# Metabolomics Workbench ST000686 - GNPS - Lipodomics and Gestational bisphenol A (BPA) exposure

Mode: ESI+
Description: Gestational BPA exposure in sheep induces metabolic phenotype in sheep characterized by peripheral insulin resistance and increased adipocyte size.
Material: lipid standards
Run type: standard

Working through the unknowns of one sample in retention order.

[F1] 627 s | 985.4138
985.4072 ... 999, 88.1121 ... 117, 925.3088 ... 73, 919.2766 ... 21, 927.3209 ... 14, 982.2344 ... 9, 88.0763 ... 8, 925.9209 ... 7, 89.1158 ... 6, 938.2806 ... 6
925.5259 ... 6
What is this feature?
Fragments with one fitting formula: 88.1121 C5H14N+, 88.0763 C4H10NO+.

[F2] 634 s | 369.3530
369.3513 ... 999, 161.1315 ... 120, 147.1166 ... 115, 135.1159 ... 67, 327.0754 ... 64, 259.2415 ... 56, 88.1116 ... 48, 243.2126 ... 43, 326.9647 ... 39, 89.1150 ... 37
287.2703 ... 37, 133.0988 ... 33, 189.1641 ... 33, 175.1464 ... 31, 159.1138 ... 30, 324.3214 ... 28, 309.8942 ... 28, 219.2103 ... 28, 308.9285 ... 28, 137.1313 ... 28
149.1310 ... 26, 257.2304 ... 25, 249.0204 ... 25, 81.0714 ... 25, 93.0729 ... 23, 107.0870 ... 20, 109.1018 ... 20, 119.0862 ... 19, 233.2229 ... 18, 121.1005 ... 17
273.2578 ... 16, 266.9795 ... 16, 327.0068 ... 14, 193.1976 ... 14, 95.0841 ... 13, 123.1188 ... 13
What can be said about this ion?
Best ion formula, uncertain: C27H45+.
Annotated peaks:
- m/z 81.0714 C6H9+
- m/z 95.0841 C7H11+
- m/z 109.1018 C8H13+
- m/z 119.0862 C9H11+
- m/z 121.1005 C9H13+
- m/z 135.1159 C10H15+
- m/z 137.1313 C10H17+
- m/z 147.1166 C11H15+
- m/z 149.1310 C11H17+
- m/z 161.1315 C12H17+
- m/z 175.1464 C13H19+
- m/z 189.1641 C14H21+
- m/z 219.2103 C16H27+
- m/z 259.2415 C19H31+
- m/z 273.2578 C20H33+ (loss of C7H12)
- m/z 287.2703 C21H35+ (loss of C6H10)
- m/z 369.3513 precursor
Ranked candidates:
- Cholesterol, CC(C)CCCC(C)C1CCC2C3CC=C4CC(O)CCC4(C)C3CCC12C as [M+H-H2O]+ 7%
- CC(C)CCCC(C)C1CCC2C3C=CC4=CCCCC4(C)C3CCC12C as [M+H]+ 5%
- C=CC(C(C)C)C(C)C1CCC2C3CC=C4CCCCC4(C)C3CCC12C as [M+H]+ 3%
- none of these 85%

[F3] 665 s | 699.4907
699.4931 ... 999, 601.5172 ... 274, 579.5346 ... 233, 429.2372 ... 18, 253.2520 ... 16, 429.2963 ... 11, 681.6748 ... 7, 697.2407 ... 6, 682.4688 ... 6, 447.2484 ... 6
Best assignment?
Ion C37H73NaO8P+, likely [M+Na]+ of C37H73O8P; structure open.
Annotated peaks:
- m/z 253.2520 C17H33O+
- m/z 429.2372 C20H39NaO6P+
- m/z 579.5346 C35H72NaO4+
- m/z 601.5172 C37H70NaO4+ (loss of H3PO4)
- m/z 699.4931 precursor

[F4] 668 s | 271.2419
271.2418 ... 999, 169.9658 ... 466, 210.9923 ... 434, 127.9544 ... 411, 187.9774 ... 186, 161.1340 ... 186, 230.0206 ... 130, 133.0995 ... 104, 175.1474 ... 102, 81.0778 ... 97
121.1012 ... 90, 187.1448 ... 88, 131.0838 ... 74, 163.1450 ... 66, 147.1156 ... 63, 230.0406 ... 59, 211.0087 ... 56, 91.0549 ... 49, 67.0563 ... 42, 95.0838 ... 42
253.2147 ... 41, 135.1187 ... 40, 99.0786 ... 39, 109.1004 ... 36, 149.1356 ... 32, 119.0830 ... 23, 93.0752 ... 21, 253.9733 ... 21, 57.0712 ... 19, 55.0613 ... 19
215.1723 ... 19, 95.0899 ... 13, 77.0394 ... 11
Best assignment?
Best ion formula, uncertain: C20H31+. This scan alone may not settle the call.

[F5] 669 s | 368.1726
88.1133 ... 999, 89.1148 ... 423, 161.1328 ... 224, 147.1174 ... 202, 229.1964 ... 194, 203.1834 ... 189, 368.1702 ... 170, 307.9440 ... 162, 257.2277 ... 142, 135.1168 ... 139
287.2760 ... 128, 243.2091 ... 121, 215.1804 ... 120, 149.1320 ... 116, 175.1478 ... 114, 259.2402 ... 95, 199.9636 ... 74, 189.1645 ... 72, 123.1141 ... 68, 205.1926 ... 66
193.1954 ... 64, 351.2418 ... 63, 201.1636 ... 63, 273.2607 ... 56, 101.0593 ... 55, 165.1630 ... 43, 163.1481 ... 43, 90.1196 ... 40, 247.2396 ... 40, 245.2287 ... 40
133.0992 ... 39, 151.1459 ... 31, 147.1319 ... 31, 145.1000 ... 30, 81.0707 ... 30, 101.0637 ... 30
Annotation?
Fragments with one fitting formula: 135.1168 C10H15+, 88.1133 C5H14N+.
